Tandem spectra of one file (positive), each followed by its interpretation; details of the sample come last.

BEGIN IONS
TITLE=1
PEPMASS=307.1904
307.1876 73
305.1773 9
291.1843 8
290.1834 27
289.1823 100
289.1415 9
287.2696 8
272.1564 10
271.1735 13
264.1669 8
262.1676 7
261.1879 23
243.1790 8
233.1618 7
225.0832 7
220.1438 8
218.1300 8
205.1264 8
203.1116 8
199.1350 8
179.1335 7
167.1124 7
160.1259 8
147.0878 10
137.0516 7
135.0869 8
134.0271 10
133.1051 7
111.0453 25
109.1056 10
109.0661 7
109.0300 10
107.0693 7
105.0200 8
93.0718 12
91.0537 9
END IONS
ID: Ion formula probably C18H27O4+. RT 301 s.
Fragment ions: 307.1876 C18H27O4+ (precursor); 289.1823 C18H25O3+ (H2O lost); 261.1879 C17H25O2+ (CH2O2 lost); 199.1350 C11H19O3+; 111.0453 C6H7O2+; 109.0661 C7H9O+; 109.0300 C6H5O2+; 107.0693 C4H11O3+; 105.0200 C3H5O4+; 91.0537 C7H7+

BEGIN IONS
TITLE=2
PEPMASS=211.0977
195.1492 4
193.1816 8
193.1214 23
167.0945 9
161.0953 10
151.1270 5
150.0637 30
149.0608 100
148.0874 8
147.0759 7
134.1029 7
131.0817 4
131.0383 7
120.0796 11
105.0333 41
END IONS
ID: Ranked ion formulas (unconfirmed): C11H15O4+, score 0.20. RT 298 s.

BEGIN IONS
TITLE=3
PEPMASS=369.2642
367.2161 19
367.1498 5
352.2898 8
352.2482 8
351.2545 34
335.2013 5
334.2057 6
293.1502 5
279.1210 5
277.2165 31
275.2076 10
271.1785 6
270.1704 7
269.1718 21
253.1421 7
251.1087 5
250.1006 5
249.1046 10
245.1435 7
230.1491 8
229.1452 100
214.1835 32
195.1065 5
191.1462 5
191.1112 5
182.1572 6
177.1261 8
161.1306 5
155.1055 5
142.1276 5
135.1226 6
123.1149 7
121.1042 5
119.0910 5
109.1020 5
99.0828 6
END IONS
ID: Ion formula probably C21H37O5+. This scan alone may not settle the call. RT 302 s.
Fragment ions: 351.2545 C21H35O4+ (H2O lost); 277.2165 C18H29O2+ (C3H8O3 lost); 253.1421 C14H21O4+; 229.1452 C12H21O4+; 177.1261 C12H17O+; 155.1055 C9H15O2+; 109.1020 C8H13+

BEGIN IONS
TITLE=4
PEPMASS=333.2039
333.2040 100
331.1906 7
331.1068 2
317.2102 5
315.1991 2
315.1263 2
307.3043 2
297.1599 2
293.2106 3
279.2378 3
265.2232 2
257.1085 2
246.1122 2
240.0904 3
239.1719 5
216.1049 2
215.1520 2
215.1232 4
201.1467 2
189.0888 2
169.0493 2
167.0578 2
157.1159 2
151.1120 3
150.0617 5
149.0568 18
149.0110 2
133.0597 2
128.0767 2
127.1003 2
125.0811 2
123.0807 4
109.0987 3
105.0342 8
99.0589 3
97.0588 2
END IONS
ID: Ion formula probably C20H29O4+. This scan alone may not settle the call. RT 299 s.

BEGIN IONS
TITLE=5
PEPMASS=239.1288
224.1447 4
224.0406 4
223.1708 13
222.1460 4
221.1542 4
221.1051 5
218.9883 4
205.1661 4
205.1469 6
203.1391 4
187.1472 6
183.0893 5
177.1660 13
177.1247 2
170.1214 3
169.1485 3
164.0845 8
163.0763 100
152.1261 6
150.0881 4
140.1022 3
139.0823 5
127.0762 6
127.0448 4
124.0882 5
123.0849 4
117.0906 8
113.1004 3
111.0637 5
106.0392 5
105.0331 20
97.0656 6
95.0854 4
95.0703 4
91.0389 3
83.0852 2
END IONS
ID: Ion C13H19O4+, likely [M+H]+ of C13H18O4; structure open. Class: Benzene and substituted derivatives. This scan alone may not settle the call. RT 301 s.
Ranked candidates for C13H18O4 [M+H]+: 30% 1-(2-hydroxypropoxy)propan-2-yl benzoate, CC(O)COCC(C)OC(=O)c1ccccc1; 11% 3-(3-hydroxypropoxy)propyl benzoate, O=C(OCCCOCCCO)c1ccccc1; 5% 2-(2-hydroxypropoxy)propyl benzoate, CC(O)COC(C)COC(=O)c1ccccc1; 5% 1-(1-hydroxypropan-2-yloxy)propan-2-yl benzoate, CC(CO)OCC(C)OC(=O)c1ccccc1; 3% 2-(1-hydroxypropan-2-yloxy)propyl benzoate, CC(CO)OC(C)COC(=O)c1ccccc1; 46% none of these
Fragment ions: 163.0763 C10H11O2+ (C3H8O2 lost); 127.0762 C7H11O2+; 117.0906 C6H13O2+; 105.0331 C7H5O+; 97.0656 C6H9O+

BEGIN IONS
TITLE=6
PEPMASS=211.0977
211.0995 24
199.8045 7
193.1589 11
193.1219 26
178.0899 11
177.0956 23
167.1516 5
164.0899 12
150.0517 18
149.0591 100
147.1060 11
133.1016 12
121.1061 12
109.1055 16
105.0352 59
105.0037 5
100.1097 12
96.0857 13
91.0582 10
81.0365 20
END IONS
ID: Ion formula probably C11H15O4+. RT 303 s.

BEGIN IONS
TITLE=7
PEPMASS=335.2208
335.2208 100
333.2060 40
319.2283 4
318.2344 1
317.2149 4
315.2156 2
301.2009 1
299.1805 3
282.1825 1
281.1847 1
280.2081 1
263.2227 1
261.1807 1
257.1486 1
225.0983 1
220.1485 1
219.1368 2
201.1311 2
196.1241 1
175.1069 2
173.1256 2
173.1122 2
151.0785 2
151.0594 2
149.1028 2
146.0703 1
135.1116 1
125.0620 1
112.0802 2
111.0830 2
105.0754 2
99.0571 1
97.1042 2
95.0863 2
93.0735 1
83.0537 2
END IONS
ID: Ion formula probably C20H31O4+. RT 305 s.

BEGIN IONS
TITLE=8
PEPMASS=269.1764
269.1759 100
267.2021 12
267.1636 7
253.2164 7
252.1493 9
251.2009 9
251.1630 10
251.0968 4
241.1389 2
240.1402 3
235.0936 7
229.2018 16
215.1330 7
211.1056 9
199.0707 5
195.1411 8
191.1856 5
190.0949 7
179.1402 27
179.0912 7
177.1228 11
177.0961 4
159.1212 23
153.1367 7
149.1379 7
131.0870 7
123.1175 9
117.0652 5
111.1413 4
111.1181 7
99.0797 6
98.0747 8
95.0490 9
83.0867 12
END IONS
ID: Ion formula probably C15H25O4+. This scan alone may not settle the call. RT 299 s.

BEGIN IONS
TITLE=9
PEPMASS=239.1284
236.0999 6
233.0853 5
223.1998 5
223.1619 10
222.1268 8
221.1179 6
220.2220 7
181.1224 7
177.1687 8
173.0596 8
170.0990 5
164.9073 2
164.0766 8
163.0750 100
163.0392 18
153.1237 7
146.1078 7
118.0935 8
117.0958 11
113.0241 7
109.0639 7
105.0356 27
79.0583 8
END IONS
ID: Ion C13H19O4+, likely [M+H]+ of C13H18O4; structure open. RT 298 s.
Ranked candidates for C13H18O4 [M+H]+: 36% 1-(2-hydroxypropoxy)propan-2-yl benzoate, CC(O)COCC(C)OC(=O)c1ccccc1; 8% 1-(1-hydroxypropan-2-yloxy)propan-2-yl benzoate, CC(CO)OCC(C)OC(=O)c1ccccc1; 56% none of these
Fragment ions: 221.1179 C13H17O3+ (H2O lost); 181.1224 C11H17O2+ (C2H2O2 lost); 173.0596 C11H9O2+ (C2H10O2 lost); 163.0750 C10H11O2+ (C3H8O2 lost); 113.0241 C5H5O3+; 109.0639 C7H9O+

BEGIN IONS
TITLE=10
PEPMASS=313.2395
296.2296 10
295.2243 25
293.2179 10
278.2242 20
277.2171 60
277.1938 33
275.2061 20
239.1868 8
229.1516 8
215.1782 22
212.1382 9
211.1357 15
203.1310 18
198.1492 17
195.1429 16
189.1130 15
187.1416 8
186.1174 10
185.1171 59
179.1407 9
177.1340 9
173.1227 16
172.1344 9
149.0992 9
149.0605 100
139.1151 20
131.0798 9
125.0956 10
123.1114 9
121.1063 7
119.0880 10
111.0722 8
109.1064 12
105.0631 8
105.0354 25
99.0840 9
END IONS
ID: The ion is C18H33O4+. This scan alone may not settle the call. RT 303 s.
Fragment ions: 295.2243 C18H31O3+ (H2O lost); 277.2171 C18H29O2+ (2 H2O lost); 215.1782 C16H23+ (C2H10O4 lost); 189.1130 C9H17O4+; 185.1171 C10H17O3+; 149.0605 C9H9O2+; 125.0956 C8H13O+

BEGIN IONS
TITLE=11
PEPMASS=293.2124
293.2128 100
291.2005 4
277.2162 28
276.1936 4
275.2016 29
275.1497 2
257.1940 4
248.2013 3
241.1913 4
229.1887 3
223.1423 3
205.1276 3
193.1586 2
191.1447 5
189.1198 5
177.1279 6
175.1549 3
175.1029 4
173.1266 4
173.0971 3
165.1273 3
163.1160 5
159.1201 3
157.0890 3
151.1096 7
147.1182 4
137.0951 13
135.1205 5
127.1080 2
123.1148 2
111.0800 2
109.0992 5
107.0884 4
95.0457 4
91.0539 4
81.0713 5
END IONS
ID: Ion formula probably C18H29O3+. RT 305 s.

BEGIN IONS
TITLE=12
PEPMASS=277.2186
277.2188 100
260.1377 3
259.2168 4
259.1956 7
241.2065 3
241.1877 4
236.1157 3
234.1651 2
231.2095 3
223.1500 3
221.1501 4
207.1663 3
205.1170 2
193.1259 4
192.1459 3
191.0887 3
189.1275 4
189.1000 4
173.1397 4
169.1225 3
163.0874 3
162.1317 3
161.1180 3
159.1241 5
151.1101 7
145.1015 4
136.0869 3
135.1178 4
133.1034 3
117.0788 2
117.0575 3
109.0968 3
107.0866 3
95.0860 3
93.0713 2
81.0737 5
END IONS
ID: Ion formula probably C18H29O2+. This scan alone may not settle the call. RT 301 s.

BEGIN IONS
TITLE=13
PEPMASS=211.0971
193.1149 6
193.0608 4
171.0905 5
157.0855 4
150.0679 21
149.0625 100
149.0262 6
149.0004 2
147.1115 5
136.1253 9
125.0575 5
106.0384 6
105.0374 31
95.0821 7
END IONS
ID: The ion is C11H15O4+. This scan alone may not settle the call. Much of the strong signal is not assigned to this ion. RT 299 s.

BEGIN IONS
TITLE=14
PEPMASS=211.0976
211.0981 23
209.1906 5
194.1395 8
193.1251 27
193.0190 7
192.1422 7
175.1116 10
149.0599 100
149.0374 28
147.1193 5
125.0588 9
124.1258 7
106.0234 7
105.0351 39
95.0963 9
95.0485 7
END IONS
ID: Ion C11H15O4+, likely [M+H]+ of C11H14O4; structure open. This scan alone may not settle the call. RT 301 s.
Ranked candidates for C11H14O4 [M+H]+: 50% 2-(2-Hydroxyethoxy)ethyl benzoate, O=C(OCCOCCO)c1ccccc1; 50% none of these
Fragment ions: 211.0981 C11H15O4+ (precursor); 149.0599 C9H9O2+ (C2H6O2 lost); 125.0588 C7H9O2+ (C4H6O2 lost); 105.0351 C7H5O+; 95.0485 C6H7O+

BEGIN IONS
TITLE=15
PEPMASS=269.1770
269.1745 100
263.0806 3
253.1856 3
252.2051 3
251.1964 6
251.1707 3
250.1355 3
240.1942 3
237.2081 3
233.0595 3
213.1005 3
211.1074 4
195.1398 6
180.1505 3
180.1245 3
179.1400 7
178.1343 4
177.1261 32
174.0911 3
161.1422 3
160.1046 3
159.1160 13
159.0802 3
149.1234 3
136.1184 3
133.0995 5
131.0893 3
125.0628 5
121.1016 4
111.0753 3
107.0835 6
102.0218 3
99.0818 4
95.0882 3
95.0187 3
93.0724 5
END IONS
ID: Ion formula probably C15H25O4+. This scan alone may not settle the call. RT 302 s.
Fragment ions: 269.1745 C15H25O4+ (precursor); 195.1398 C12H19O2+ (C3H6O2 lost); 177.1261 C12H17O+ (C3H8O3 lost); 159.1160 C12H15+; 133.0995 C10H13+; 121.1016 C9H13+; 99.0818 C6H11O+

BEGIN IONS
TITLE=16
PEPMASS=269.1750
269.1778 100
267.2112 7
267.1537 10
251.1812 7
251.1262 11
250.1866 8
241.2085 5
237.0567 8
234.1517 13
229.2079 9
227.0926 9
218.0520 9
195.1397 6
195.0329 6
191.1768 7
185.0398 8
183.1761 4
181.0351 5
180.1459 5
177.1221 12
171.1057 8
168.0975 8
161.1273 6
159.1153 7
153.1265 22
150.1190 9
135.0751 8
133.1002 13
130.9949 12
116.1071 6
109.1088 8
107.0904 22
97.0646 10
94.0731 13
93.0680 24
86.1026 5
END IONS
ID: Ion formula probably C15H25O4+. This scan alone may not settle the call. RT 304 s.

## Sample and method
Source: Homo sapiens
Mass spectrometer: maXis
Sample: extract: 80% methanol; method: reverse phase C18, positive ESI, maXis II; treatment: decomposition of donor body outdoors; clinical group: deceased; material: skin swab
Project: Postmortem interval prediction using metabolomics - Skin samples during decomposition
